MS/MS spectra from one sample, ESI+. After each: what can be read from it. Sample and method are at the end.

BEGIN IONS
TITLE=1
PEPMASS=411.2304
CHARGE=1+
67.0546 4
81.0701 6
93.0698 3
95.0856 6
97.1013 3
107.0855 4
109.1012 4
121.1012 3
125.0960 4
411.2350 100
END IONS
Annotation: Small ions: 121.1012 C9H13+, 109.1012 C8H13+, 107.0855 C8H11+, 97.1013 C7H13+, 95.0856 C7H11+, 93.0698 C7H9+, 81.0701 C6H9+, 67.0546 C5H7+. Formula candidates: C21H35N2O4S+ (91% of fragment height). RT = 253 s

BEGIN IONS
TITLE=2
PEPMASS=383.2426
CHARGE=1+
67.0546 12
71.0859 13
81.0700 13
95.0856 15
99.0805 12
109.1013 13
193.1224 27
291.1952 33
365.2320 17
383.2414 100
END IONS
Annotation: Tentative composition C19H36NaO6+. This ion alone may not settle the call. (p = 0.70). RT = 260 s.
Assigned peaks: m/z 67.0546 C5H7+; m/z 71.0859 C5H11+; m/z 81.0700 C6H9+; m/z 95.0856 C7H11+; m/z 99.0805 C6H11O+; m/z 109.1013 C8H13+; m/z 193.1224 C12H17O2+; m/z 291.1952 C18H27O3+; m/z 383.2414 C19H36NaO6+ (precursor)

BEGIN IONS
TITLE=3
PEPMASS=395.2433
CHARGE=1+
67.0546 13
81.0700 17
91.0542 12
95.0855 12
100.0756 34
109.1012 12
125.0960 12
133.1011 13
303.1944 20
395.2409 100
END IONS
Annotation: Small ions: 133.1011 C10H13+, 109.1012 C8H13+, 95.0855 C7H11+, 91.0542 C7H7+, 81.0700 C6H9+, 67.0546 C5H7+. Formula candidates: C23H31N4O2+ (100% of fragment height). RT = 255 s

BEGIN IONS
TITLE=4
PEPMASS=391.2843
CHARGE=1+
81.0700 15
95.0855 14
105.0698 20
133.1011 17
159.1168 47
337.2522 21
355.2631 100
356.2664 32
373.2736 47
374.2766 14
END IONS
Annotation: Likely cholic acid, CC(CCC(=O)O)C1CCC2C3C(O)CC4CC(O)CCC4(C)C3CC(O)C12C or a close isomer (C24H40O5, [M+H-H2O]+). (p = 0.74). RT = 243 s.
Assigned peaks: m/z 81.0700 C6H9+; m/z 95.0855 C7H11+; m/z 105.0698 C8H9+; m/z 133.1011 C10H13+; m/z 159.1168 C12H15+; m/z 337.2522 C24H33O+; m/z 355.2631 C24H35O2+; m/z 373.2736 C24H37O3+
Candidates, with the chance of each: cholic acid, CC(CCC(=O)O)C1CCC2C3C(O)CC4CC(O)CCC4(C)C3CC(O)C12C as [M+H-H2O]+: 0.35; CC(CCC(=O)O)C1CCC2C3CCC4CC(O)CCC4(C)C34OC4CC12C as [M+H]+: 0.04; 3beta-Hydroxy-11-oxo-5beta-cholan-24-oic Acid, CC(CCC(=O)O)C1CCC2C3CCC4CC(O)CCC4(C)C3C(=O)CC12C as [M+H]+: 0.04; CC(CCC(=O)O)C1CCC2C3C(O)CC4CC(O)CCC4(C)C3C(O)CC12C as [M+H-H2O]+: 0.04; 3alpha,12alpha,15alpha-Trihydroxy-5beta-cholan-24-oic Acid, CC(CCC(=O)O)C1CC(O)C2C3CCC4CC(O)CCC4(C)C3CC(O)C12C as [M+H-H2O]+: 0.04; not listed: 0.49

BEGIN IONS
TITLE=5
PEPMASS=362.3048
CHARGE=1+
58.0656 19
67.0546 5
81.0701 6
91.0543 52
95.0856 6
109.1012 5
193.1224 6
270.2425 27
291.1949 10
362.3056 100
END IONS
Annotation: Tentatively C[N+](C)(CCCCCCCCCCCCCC(=O)O)Cc1ccccc1 or a related isomer (C23H40NO2, [M]+). Likely class: Benzene and substituted derivatives. (p = 0.52). RT = 259 s.
Assigned peaks: m/z 58.0656 C3H8N+; m/z 67.0546 C5H7+; m/z 81.0701 C6H9+; m/z 91.0543 C7H7+; m/z 95.0856 C7H11+; m/z 109.1012 C8H13+; m/z 193.1224 C12H17O2+; m/z 270.2425 C16H32NO2+; m/z 362.3056 C23H40NO2+ (precursor)
Candidates for C23H40NO2 [M]+, with the chance of each: C[N+](C)(CCCCCCCCCCCCCC(=O)O)Cc1ccccc1: 0.43; not listed: 0.57

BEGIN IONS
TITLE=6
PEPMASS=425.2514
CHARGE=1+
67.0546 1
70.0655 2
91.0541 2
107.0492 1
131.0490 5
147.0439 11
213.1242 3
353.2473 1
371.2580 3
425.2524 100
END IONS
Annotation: Small ions: 107.0492 C7H7O+, 91.0541 C7H7+, 70.0655 C4H8N+, 67.0546 C5H7+. RT = 220 s

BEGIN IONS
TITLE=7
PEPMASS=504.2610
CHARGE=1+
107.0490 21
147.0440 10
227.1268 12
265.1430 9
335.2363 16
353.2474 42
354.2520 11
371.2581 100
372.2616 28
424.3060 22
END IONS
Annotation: Tentative composition C24H42NO8S+. RT = 221 s

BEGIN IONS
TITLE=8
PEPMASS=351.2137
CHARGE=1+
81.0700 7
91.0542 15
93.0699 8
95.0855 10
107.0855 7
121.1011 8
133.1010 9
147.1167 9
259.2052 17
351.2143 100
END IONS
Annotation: C18H32NaO5+; most likely C18H32O5 as [M+Na]+. No structure assigned. (p = 0.84). RT = 223 s.
Assigned peaks: m/z 81.0700 C6H9+; m/z 91.0542 C7H7+; m/z 93.0699 C7H9+; m/z 95.0855 C7H11+; m/z 107.0855 C8H11+; m/z 121.1011 C9H13+; m/z 133.1010 C10H13+; m/z 147.1167 C11H15+; m/z 259.2052 C18H27O+; m/z 351.2143 C18H32NaO5+ (precursor)

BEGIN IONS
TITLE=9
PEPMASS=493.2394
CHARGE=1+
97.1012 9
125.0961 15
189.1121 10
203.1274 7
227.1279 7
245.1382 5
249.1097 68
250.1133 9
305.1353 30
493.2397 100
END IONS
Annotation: C24H38NaO9+; most likely C24H38O9 as [M+Na]+. No structure assigned. (p = 0.82). RT = 258 s.
Assigned peaks: m/z 97.1012 C7H13+; m/z 125.0961 C8H13O+; m/z 189.1121 C9H17O4+; m/z 203.1274 C10H19O4+; m/z 227.1279 C12H19O4+; m/z 245.1382 C12H21O5+; m/z 249.1097 C12H18NaO4+; m/z 305.1353 C15H22NaO5+; m/z 493.2397 C24H38NaO9+ (precursor)

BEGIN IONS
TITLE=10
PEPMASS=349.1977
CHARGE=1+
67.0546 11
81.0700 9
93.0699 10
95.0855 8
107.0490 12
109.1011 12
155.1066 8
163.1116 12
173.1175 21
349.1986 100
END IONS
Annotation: C18H30NaO5+; most likely C18H30O5 as [M+Na]+. No structure assigned. (p = 0.75). RT = 255 s.
Assigned peaks: m/z 67.0546 C5H7+; m/z 81.0700 C6H9+; m/z 93.0699 C7H9+; m/z 95.0855 C7H11+; m/z 107.0490 C7H7O+; m/z 109.1011 C8H13+; m/z 155.1066 C9H15O2+; m/z 163.1116 C11H15O+; m/z 173.1175 C9H17O3+; m/z 349.1986 C18H30NaO5+ (precursor)

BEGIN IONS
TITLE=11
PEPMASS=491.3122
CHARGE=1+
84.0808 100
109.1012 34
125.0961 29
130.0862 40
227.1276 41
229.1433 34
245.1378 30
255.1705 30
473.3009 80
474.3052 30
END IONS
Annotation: Tentative composition C27H43N2O6+. (p = 0.68). RT = 240 s.
Assigned peaks: m/z 84.0808 C5H10N+; m/z 109.1012 C8H13+; m/z 125.0961 C8H13O+; m/z 130.0862 C6H12NO2+; m/z 227.1276 C12H19O4+; m/z 229.1433 C12H21O4+; m/z 245.1378 C12H21O5+; m/z 255.1705 C13H23N2O3+; m/z 473.3009 C27H41N2O5+

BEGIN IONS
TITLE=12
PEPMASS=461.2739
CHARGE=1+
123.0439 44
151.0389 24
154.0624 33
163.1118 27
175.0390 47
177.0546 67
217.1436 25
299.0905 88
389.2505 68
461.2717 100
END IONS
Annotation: Tentative composition C21H42NaO9+. A better scan would help confirm this. (p = 0.67). RT = 222 s.
Assigned peaks: m/z 123.0439 C7H7O2+; m/z 151.0389 C8H7O3+; m/z 154.0624 C8H10O3+•; m/z 163.1118 C11H15O+; m/z 175.0390 C10H7O3+; m/z 177.0546 C10H9O3+; m/z 217.1436 C11H21O4+; m/z 389.2505 C18H38NaO7+; m/z 461.2717 C21H42NaO9+ (precursor)
Candidates for C21H42O9 [M+Na]+, with the chance of each: CC(O)COC(C)COC(C)COC(C)COC(C)COC(C)COCCC(=O)O: 0.15; CC(O)COC(C)COC(C)COC(C)COC(C)COC(C)COC(C)C(=O)O (in silico): 0.07; not listed: 0.78

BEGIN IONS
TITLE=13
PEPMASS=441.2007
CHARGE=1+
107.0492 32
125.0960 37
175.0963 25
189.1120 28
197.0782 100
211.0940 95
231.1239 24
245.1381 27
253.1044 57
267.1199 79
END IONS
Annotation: Unknown. RT = 223 s

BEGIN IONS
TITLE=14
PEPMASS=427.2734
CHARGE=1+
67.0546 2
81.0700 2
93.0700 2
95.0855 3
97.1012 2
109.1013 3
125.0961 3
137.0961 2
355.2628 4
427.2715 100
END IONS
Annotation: Small ions: 109.1013 C8H13+, 97.1012 C7H13+, 95.0855 C7H11+, 93.0700 C7H9+, 81.0700 C6H9+, 67.0546 C5H7+. RT = 248 s

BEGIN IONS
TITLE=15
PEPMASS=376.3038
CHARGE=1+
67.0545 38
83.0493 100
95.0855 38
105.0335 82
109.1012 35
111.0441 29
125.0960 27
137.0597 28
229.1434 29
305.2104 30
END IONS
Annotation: Tentative composition C20H42NO5+. A better scan would help confirm this. (p = 0.69). RT = 230 s.
Assigned peaks: m/z 67.0545 C5H7+; m/z 83.0493 C5H7O+; m/z 95.0855 C7H11+; m/z 105.0335 C7H5O+; m/z 109.1012 C8H13+; m/z 111.0441 C6H7O2+; m/z 125.0960 C8H13O+; m/z 137.0597 C8H9O2+

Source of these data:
Source: Mus musculus
Mass spectrometer: Q Exactive
Sample metadata: method: C18 UHPLC, Q Exactive, positive mode; material: feces; strain: C57BL/6N
Project: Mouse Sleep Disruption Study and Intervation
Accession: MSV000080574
